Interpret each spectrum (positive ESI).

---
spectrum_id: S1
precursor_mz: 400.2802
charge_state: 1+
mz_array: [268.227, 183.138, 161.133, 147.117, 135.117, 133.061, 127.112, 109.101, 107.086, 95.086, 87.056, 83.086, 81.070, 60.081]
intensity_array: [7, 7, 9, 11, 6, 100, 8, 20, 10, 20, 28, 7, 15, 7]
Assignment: Tentatively CCCCCCCCCCCCCC(=O)NCC(=O)NC(CC(N)=O)C(=O)O or a related isomer (C20H37N3O5, [M+H]+). Class: Carboxylic acids and derivatives. Confidence 0.63. Observed at 5.8 min.
Possible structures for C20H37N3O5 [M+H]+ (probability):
- 63% CCCCCCCCCCCCCC(=O)NCC(=O)NC(CC(N)=O)C(=O)O
- 37% other
Fragment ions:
- 60.081 C3H10N+
- 81.070 C6H9+
- 83.086 C6H11+
- 87.056 C3H7N2O+
- 95.086 C7H11+
- 107.086 C8H11+
- 109.101 C8H13+
- 127.112 C8H15O+
- 133.061 C4H9N2O3+
- 135.117 C10H15+
- 147.117 C11H15+
- 161.133 C12H17+
- 183.138 C11H19O2+
- 268.227 C16H30NO2+

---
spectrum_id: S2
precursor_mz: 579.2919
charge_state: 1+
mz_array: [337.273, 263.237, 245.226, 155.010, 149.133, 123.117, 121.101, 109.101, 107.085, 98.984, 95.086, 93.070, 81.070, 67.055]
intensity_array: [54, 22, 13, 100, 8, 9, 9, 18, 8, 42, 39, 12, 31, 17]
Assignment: Best ion formula, uncertain: C27H48O11P+. Class: Glycerophospholipids. Confidence 0.81. Observed at 5.9 min.
Fragment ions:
- 67.055 C5H7+
- 81.070 C6H9+
- 93.070 C7H9+
- 95.086 C7H11+
- 98.984 H4O4P+
- 107.085 C8H11+
- 109.101 C8H13+
- 121.101 C9H13+
- 123.117 C9H15+
- 149.133 C11H17+
- 155.010 C3H8O5P+
- 245.226 C18H29+
- 263.237 C18H31O+
- 337.273 C21H37O3+

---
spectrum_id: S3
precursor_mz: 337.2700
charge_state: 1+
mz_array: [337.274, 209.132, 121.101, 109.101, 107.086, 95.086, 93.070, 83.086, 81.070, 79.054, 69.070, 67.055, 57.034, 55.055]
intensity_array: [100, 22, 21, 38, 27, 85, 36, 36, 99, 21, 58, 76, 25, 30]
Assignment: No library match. Formula: undetermined. Low-mass fragments fit 121.101 C9H13+, 109.101 C8H13+, 107.086 C8H11+, 95.086 C7H11+, 93.070 C7H9+, 83.086 C6H11+, 81.070 C6H9+, 79.054 C6H7+, 69.070 C5H9+, 67.055 C5H7+, 57.034 C3H5O+, 55.055 C4H7+. Observed at 5.9 min.

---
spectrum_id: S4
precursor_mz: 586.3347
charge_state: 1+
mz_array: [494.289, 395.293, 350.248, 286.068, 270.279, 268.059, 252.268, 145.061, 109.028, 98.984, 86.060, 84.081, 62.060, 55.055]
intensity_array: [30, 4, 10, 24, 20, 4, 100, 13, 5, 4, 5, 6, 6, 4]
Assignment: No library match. Formula candidates: C31H49NNaO8+ 0.46. Low-mass fragments fit 145.061 C5H9N2O3+, 86.060 C4H8NO+, 84.081 C5H10N+, 62.060 C2H8NO+. Observed at 5.9 min.

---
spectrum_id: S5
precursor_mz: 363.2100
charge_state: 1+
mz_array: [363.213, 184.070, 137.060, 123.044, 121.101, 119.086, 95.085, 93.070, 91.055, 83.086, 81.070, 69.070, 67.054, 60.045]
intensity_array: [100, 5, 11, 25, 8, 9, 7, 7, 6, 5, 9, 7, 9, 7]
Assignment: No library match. Formula candidates: C20H31N2O2S+ 0.10. Low-mass fragments fit 137.060 C8H9O2+, 123.044 C7H7O2+, 121.101 C9H13+, 119.086 C9H11+, 95.085 C7H11+, 93.070 C7H9+, 91.055 C7H7+, 83.086 C6H11+, 81.070 C6H9+, 69.070 C5H9+, 67.054 C5H7+, 60.045 C2H6NO+. Observed at 5.9 min.

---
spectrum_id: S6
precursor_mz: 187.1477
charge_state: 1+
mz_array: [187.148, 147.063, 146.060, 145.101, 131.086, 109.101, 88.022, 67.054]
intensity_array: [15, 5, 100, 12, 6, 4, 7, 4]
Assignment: Best ion formula, uncertain: C14H19+. Much of the strong signal is not assigned to this ion. Observed at 5.9 min.

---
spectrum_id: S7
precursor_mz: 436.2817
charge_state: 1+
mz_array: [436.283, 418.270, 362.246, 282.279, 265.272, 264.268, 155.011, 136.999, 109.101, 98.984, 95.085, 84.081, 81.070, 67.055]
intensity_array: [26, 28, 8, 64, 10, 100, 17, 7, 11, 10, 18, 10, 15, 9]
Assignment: Tentatively the lipid LPE O-16:2 (C21H42NO6P, [M+H]+). Confidence 0.68. Observed at 5.9 min.
Fragment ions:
- 67.055 C5H7+
- 81.070 C6H9+
- 84.081 C5H10N+
- 95.085 C7H11+
- 98.984 H4O4P+
- 109.101 C8H13+
- 136.999 C3H6O4P+
- 155.011 C3H8O5P+
- 264.268 C18H34N+
- 282.279 C18H36NO+
- 362.246 C18H37NO4P+ loss of C3H6O2
- 418.270 C21H41NO5P+ loss of H2O
- 436.283 C21H43NO6P+ (precursor)

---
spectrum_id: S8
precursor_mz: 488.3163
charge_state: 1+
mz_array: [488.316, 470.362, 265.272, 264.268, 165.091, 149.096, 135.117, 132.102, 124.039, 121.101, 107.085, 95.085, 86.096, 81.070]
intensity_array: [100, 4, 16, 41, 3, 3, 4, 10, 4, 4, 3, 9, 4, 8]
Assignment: Tentatively CSCCNC(=O)CCC(C)C1CCC2C3CCC4CC(O)CCC4(C)C3CC(O)C12C or a related isomer (C27H47NO3S, [M+Na]+). Class: Steroids and steroid derivatives. This ion alone may not settle the call. Confidence 0.52. Observed at 6.0 min.
Fragment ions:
- 81.070 C6H9+
- 86.096 C5H12N+
- 95.085 C7H11+
- 107.085 C8H11+
- 121.101 C9H13+
- 124.039 C6H6NO2+
- 132.102 C6H14NO2+
- 135.117 C10H15+
- 149.096 C10H13O+
- 165.091 C10H13O2+
- 264.268 C18H34N+
- 488.316 C27H47NNaO3S+ (precursor)

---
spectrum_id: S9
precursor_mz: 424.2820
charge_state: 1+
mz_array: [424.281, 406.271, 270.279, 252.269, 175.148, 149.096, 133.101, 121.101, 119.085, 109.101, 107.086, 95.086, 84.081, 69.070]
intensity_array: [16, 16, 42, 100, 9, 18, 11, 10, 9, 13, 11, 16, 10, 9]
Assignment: Tentatively the lipid LPE O-15:1 (C20H42NO6P, [M+H]+). A better scan would help confirm this. Confidence 0.67. Observed at 6.0 min.
Fragment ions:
- 69.070 C5H9+
- 84.081 C5H10N+
- 95.086 C7H11+
- 107.086 C8H11+
- 109.101 C8H13+
- 119.085 C9H11+
- 121.101 C9H13+
- 133.101 C10H13+
- 149.096 C10H13O+
- 175.148 C13H19+
- 252.269 C17H34N+
- 270.279 C17H36NO+
- 406.271 C20H41NO5P+ loss of H2O
- 424.281 C20H43NO6P+ (precursor)

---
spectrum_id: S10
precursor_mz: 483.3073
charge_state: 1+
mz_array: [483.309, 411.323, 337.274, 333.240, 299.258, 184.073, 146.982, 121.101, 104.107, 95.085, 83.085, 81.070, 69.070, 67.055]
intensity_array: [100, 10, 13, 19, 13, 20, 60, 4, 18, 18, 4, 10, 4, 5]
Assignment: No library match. Formula: undetermined. Low-mass fragments fit 121.101 C9H13+, 104.107 C5H14NO+, 95.085 C7H11+, 83.085 C6H11+, 81.070 C6H9+, 69.070 C5H9+, 67.055 C5H7+. Observed at 6.0 min.

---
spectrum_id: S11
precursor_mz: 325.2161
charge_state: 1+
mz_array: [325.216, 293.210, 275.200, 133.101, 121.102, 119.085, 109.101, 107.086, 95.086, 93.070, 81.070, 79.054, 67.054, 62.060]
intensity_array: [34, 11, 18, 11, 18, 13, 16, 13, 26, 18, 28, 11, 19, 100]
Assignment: Best ion formula, uncertain: C22H29O2+. Confidence 0.54. Observed at 6.0 min.
Fragment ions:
- 67.054 C5H7+
- 79.054 C6H7+
- 81.070 C6H9+
- 93.070 C7H9+
- 95.086 C7H11+
- 107.086 C8H11+
- 109.101 C8H13+
- 119.085 C9H11+
- 121.102 C9H13+
- 133.101 C10H13+
- 275.200 C18H27O2+ loss of C4H2
- 325.216 C22H29O2+ (precursor)

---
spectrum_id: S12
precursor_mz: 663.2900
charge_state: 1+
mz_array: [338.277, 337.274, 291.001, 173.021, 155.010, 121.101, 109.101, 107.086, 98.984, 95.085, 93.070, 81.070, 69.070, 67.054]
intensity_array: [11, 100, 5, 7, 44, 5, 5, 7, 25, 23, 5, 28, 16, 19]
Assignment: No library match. Formula: undetermined. Low-mass fragments fit 121.101 C9H13+, 109.101 C8H13+, 107.086 C8H11+, 95.085 C7H11+, 81.070 C6H9+, 69.070 C5H9+, 67.054 C5H7+. Observed at 6.0 min.

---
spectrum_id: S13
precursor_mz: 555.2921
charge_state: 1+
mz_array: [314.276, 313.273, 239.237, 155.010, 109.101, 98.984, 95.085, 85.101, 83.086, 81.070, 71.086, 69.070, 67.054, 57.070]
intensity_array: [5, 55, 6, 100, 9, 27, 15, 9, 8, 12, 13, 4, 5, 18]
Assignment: Likely the lipid LPI 16:0 (C25H49O12P, [M+H-H2O]+). Confidence 0.83. Observed at 6.0 min.
Fragment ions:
- 57.070 C4H9+
- 67.054 C5H7+
- 69.070 C5H9+
- 71.086 C5H11+
- 81.070 C6H9+
- 83.086 C6H11+
- 85.101 C6H13+
- 95.085 C7H11+
- 98.984 H4O4P+
- 109.101 C8H13+
- 155.010 C3H8O5P+
- 239.237 C16H31O+
- 313.273 C19H37O3+

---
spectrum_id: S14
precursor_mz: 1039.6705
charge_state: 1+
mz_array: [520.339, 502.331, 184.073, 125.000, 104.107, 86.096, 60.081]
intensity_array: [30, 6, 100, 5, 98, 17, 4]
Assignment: Best ion formula, uncertain: C52H101N2O14P2+. Class: Glycerophospholipids. Confidence 0.80. Observed at 6.0 min.
Fragment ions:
- 60.081 C3H10N+
- 86.096 C5H12N+
- 104.107 C5H14NO+
- 125.000 C2H6O4P+
- 184.073 C5H15NO4P+
- 502.331 C33H44NO3+

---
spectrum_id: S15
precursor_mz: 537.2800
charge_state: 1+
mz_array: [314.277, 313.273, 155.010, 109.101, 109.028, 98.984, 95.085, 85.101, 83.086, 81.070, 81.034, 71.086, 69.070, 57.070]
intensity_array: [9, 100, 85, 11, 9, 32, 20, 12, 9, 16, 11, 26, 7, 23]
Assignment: Best ion formula, uncertain: C25H46O10P+. This ion alone may not settle the call. Confidence 0.65. Observed at 6.1 min.
Fragment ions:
- 57.070 C4H9+
- 69.070 C5H9+
- 71.086 C5H11+
- 81.034 C5H5O+
- 81.070 C6H9+
- 83.086 C6H11+
- 85.101 C6H13+
- 95.085 C7H11+
- 98.984 H4O4P+
- 109.028 C6H5O2+
- 109.101 C8H13+
- 155.010 C3H8O5P+
- 313.273 C19H37O3+

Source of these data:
Source: Homo sapiens
MS platform: Q Exactive
Preparation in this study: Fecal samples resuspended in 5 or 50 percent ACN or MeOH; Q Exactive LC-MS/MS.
Material: feces
Extract: 50% acetonitrile
Study: Fecal characterization test dataset
